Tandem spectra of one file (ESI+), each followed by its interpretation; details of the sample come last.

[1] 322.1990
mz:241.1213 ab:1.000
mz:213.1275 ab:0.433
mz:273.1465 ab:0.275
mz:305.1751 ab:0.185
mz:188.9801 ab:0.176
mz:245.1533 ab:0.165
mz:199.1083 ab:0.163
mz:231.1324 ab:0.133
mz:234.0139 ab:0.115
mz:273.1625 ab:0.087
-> Tentative composition C18H28NO4+. A better scan would help confirm this. Estimated probability 0.88. Retention time: 21.3 min.
Assigned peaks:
- 213.1275 C15H17O+
- 241.1213 C16H17O2+ (loss of C2H11NO2)
- 245.1533 C16H21O2+ (loss of C2H7NO2)
- 273.1465 C17H21O3+ (loss of CH7NO)
- 305.1751 C18H25O4+ (loss of NH3)

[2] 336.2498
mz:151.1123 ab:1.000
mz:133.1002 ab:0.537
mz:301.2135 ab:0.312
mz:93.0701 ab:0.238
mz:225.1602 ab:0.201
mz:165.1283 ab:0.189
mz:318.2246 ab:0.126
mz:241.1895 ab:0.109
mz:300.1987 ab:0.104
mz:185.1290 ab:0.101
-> The ion is C20H34NO3+. A better scan would help confirm this. Estimated probability 0.95. Retention time: 20.1 min.
Assigned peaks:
- 93.0701 C7H9+
- 133.1002 C10H13+
- 151.1123 C10H15O+

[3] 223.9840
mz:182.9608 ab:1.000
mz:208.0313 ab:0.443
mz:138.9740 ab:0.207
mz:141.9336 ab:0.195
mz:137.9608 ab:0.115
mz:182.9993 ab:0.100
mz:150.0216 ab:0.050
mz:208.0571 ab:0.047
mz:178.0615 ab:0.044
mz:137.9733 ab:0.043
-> Reads as inorganic or metal-containing ion. Estimated probability 0.80. Retention time: 20.5 min.

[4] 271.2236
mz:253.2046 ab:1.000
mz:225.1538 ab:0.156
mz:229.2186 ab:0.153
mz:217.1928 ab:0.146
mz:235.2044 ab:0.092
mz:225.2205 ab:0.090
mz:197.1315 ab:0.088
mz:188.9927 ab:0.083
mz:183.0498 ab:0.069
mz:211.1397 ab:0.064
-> Tentative composition C16H31O3+. A better scan would help confirm this. Retention time: 21.0 min.

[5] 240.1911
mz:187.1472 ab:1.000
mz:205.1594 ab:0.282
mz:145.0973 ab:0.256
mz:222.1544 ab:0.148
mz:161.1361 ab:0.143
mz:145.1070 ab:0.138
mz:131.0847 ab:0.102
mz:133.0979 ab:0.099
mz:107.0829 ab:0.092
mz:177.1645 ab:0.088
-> Tentative composition C14H26NO2+. Estimated probability 0.68. Retention time: 19.8 min.
Assigned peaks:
- 131.0847 C10H11+
- 177.1645 C13H21+ (loss of CH5NO2)
- 187.1472 C14H19+ (loss of 2 H2O + NH3)
- 205.1594 C14H21O+ (loss of H2O + NH3)

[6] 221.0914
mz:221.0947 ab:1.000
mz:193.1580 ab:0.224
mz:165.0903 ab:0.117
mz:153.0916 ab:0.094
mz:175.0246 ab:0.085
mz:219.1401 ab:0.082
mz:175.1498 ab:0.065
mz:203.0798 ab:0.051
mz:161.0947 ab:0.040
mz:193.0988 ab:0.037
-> Precursor loses CO to 193.0988. Low-mass fragments fit 153.0916 C9H13O2+. Retention time: 20.1 min.

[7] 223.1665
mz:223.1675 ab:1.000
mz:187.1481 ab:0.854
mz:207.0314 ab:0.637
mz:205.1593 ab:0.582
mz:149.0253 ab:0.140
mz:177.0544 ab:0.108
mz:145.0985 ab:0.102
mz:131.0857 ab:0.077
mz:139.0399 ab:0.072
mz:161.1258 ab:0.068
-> Ion C14H23O2+, likely [M+H]+ of C14H22O2; structure open. Estimated probability 0.85. Retention time: 19.9 min.
Assigned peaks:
- 187.1481 C14H19+ (loss of 2 H2O)
- 205.1593 C14H21O+ (loss of H2O)
- 223.1675 precursor

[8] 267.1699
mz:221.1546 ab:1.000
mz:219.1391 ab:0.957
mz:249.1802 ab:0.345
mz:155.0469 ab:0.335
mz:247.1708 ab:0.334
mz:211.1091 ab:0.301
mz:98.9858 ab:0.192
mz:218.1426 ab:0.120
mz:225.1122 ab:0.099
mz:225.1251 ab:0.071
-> The ion is C12H28O4P+. Some main peaks are unassigned, so the spectrum may be mixed. Retention time: 20.8 min.

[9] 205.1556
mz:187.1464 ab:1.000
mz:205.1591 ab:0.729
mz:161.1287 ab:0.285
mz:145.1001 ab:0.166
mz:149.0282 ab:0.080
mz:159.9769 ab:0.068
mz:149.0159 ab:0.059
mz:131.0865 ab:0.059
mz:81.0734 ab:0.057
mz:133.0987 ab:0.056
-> Tentative composition C14H21O+. Possibly formed in the source. Retention time: 19.9 min.

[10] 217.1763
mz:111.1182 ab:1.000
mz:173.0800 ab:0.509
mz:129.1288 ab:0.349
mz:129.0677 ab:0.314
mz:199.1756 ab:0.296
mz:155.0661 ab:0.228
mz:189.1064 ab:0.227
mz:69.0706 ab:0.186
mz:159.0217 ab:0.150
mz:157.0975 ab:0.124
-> No annotation. Retention time: 20.4 min.

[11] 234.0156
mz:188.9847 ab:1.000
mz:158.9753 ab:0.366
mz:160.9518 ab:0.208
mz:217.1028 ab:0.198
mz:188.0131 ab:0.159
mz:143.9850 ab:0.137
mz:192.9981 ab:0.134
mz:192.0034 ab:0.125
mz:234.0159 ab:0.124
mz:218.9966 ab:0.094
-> Reads as inorganic or metal-containing ion. A better scan would help confirm this. Estimated probability 0.78. Retention time: 20.3 min.

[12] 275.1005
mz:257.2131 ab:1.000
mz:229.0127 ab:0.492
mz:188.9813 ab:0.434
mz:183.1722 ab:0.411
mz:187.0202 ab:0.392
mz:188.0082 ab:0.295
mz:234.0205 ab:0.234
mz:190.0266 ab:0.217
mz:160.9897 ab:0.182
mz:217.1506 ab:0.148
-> Tentative composition C17H16NaO2+. Another ion of the same compound would help confirm this. Retention time: 20.8 min.

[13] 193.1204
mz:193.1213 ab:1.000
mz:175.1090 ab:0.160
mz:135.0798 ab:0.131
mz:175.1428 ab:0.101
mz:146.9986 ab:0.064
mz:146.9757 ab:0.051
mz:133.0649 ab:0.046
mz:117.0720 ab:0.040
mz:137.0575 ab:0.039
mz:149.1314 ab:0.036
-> Tentative composition C12H17O2+. Retention time: 20.8 min.

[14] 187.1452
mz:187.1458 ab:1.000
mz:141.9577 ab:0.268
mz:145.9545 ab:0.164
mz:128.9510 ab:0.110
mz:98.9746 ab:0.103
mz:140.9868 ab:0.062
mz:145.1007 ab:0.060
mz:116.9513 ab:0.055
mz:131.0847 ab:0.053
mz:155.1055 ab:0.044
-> Precursor loses C4H8 to 131.0847. Retention time: 19.9 min.

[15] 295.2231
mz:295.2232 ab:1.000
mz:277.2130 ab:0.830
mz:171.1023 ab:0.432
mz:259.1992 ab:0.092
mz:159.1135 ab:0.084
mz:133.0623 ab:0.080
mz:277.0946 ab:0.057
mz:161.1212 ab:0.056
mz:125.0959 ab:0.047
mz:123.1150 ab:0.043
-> Precursor loses H2O to 277.2130. Candidate ion formulas, none certain: C16H32NaO3+ 0.08. Retention time: 20.1 min.

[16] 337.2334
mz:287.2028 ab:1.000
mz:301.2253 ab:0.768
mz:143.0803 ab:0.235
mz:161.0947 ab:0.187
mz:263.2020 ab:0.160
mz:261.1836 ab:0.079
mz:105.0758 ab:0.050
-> The ion is C20H33O4+. A better scan would help confirm this. Retention time: 21.3 min.

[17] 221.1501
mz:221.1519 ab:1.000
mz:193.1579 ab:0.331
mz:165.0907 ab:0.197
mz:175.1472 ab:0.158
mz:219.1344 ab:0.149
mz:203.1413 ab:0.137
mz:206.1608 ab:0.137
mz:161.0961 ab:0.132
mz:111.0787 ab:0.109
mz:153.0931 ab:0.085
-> Tentative composition C12H22NaO2+. Another ion of the same compound would help confirm this. Retention time: 20.5 min.

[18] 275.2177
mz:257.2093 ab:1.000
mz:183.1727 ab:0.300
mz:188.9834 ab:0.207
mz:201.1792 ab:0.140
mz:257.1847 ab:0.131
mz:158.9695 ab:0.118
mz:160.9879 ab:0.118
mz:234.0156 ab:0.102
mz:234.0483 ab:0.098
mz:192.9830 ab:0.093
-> Tentatively the lipid MG 12:0 (C15H30O4, [M+H]+). Retention time: 20.5 min.

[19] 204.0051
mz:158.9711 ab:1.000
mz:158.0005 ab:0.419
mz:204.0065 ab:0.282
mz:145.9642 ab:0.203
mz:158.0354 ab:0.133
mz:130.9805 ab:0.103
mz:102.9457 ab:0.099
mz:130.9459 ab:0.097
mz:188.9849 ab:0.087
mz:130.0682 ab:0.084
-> Reads as inorganic or metal-containing ion. Estimated probability 0.80. Retention time: 20.2 min.

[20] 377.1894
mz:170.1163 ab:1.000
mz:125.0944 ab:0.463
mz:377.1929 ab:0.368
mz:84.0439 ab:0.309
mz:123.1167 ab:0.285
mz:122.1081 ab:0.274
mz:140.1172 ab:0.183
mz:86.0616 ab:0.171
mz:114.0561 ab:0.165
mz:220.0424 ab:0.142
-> Low-mass fragments fit 140.1172 C7H14N3+, 123.1167 C9H15+, 84.0439 C4H6NO+. Possible markers: 84.0439 (glutamate or glutamine fragment). Retention time: 20.3 min.

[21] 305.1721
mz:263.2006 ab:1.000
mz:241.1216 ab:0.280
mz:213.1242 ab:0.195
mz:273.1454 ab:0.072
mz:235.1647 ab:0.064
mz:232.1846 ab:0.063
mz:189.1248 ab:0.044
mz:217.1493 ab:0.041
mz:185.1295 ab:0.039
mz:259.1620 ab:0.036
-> Tentative composition C18H25O4+. A better scan would help confirm this. Retention time: 21.3 min.

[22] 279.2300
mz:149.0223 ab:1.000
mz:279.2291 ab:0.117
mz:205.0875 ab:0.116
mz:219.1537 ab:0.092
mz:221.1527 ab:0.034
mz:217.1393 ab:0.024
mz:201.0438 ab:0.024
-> Tentative composition C18H31O2+. A better scan would help confirm this. Some main peaks are unassigned, so the spectrum may be mixed. Retention time: 20.9 min.

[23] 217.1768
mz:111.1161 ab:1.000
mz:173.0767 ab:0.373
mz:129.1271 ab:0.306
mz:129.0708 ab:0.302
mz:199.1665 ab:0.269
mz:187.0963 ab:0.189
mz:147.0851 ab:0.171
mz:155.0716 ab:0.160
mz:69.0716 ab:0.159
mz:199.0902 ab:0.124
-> Ion C12H25O3+, likely [M+H]+ of C12H24O3; structure open. Retention time: 20.2 min.

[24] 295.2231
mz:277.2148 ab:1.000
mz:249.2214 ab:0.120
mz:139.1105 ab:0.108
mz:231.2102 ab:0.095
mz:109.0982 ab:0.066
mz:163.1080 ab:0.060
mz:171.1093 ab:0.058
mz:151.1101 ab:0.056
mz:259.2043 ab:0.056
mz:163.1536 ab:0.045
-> Ion C18H31O3+, likely [M+H]+ of C18H30O3; structure open. Estimated probability 0.90. Retention time: 20.3 min.
Assigned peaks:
- 139.1105 C9H15O+
- 231.2102 C17H27+ (loss of CH2O2 + H2O)
- 249.2214 C17H29O+ (loss of CH2O2)
- 259.2043 C18H27O+ (loss of 2 H2O)
- 277.2148 C18H29O2+ (loss of H2O)

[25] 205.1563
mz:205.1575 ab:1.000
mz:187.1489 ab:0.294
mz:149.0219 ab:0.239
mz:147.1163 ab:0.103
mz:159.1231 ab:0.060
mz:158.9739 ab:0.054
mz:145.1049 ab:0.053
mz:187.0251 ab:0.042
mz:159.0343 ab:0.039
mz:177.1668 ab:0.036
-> Tentative composition C14H21O+. A better scan would help confirm this. Retention time: 21.5 min.

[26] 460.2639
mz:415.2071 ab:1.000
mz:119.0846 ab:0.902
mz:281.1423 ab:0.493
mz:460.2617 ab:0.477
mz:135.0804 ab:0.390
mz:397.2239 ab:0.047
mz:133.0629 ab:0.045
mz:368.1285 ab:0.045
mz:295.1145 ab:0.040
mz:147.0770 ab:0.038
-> Tentative composition C26H38NO6+. Estimated probability 0.59. Retention time: 19.8 min.
Assigned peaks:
- 119.0846 C9H11+
- 135.0804 C9H11O+
- 281.1423 C18H19NO2+•

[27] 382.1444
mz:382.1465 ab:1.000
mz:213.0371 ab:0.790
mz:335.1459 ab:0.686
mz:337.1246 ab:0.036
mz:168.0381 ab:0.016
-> Tentative composition C16H25NNaO8+. Estimated probability 0.64. Retention time: 20.3 min.
Assigned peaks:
- 213.0371 C7H10NaO6+
- 337.1246 C15H22NaO7+ (loss of CH3NO)
- 382.1465 precursor

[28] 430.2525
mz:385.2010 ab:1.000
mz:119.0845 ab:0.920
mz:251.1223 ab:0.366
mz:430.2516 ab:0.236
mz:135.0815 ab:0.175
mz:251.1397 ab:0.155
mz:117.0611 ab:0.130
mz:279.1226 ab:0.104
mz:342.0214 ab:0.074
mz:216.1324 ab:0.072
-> Tentative composition C18H41NO8P+. Another ion of the same compound would help confirm this. Retention time: 21.0 min.

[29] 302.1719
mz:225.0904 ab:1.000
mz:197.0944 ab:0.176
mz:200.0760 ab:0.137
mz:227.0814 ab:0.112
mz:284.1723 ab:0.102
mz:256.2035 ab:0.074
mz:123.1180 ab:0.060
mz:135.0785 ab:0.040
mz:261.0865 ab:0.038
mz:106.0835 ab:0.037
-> Candidate ion formulas, none certain: C18H24NO3+ 0.22. Retention time: 20.0 min.

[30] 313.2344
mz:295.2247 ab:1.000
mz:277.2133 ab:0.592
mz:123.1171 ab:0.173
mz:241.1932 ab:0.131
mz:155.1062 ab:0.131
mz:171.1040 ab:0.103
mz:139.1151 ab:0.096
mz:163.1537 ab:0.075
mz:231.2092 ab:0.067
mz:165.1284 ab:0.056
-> Ion C18H33O4+, likely [M+H]+ of C18H32O4; structure open. A better scan would help confirm this. Estimated probability 0.74. Retention time: 20.3 min.
Assigned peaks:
- 123.1171 C9H15+
- 155.1062 C9H15O2+
- 231.2092 C17H27+ (loss of CH6O4)
- 241.1932 C18H25+ (loss of H8O4)
- 295.2247 C18H31O3+ (loss of H2O)

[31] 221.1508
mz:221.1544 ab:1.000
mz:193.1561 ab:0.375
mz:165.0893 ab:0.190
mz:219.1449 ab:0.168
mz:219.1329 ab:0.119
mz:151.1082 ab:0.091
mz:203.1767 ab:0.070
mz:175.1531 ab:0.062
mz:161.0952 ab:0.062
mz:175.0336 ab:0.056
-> The ion is C14H21O2+. A better scan would help confirm this. Retention time: 20.3 min.

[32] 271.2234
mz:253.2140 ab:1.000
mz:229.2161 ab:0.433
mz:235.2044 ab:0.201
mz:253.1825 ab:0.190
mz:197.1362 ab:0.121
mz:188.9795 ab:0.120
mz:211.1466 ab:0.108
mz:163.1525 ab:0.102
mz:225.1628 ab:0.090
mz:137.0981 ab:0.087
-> Tentative composition C16H31O3+. Retention time: 20.7 min.

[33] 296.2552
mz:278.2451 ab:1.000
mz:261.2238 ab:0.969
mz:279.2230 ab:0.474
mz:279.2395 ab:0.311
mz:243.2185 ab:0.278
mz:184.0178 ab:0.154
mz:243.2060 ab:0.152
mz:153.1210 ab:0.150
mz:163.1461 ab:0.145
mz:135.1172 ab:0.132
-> Precursor loses H2O to 278.2451. Retention time: 20.9 min.

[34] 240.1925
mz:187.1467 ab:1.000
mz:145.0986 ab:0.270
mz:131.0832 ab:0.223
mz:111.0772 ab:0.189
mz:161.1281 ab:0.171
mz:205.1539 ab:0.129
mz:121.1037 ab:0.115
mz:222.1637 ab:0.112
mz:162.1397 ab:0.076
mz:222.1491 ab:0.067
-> Tentative composition C14H26NO2+. A better scan would help confirm this. Retention time: 19.9 min.

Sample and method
Sample origin: Aspergillus sydowii
MS platform: TripleTOF 5600
Study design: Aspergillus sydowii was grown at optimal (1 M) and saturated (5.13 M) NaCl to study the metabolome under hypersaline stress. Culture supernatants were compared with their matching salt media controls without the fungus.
Time: 4 days
Strain: EXF-12860
Method: TripleTOF 5600+ positive, Phenyl-Hexyl nanoLC
Treatment: 5.13 M NaCl
Material: culture supernatant
Dataset: Untargeted Metabolomics of cell-free extracts from Aspergillus sydowii grown under low- and high-salt conditions
Accession: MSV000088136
